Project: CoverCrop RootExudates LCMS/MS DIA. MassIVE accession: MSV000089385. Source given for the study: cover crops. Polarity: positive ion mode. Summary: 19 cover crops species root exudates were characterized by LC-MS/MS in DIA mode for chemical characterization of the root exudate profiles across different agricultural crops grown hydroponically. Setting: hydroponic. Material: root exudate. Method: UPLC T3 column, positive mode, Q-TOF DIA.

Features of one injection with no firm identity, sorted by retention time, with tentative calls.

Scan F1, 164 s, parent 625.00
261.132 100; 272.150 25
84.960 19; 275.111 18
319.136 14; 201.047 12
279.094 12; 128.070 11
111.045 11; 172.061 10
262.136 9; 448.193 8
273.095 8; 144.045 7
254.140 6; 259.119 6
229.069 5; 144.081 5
Likely inorganic or metal-containing ion. This scan alone may not settle the call.

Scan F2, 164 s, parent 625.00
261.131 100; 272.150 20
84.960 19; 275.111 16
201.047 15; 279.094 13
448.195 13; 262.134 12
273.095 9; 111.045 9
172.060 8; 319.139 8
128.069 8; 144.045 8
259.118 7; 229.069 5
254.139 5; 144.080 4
Likely inorganic or metal-containing ion. This scan alone may not settle the call.

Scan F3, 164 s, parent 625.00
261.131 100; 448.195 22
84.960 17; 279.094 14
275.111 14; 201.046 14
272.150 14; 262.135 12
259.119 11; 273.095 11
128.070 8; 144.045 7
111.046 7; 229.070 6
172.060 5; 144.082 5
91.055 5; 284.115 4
Likely inorganic or metal-containing ion. This scan alone may not settle the call.
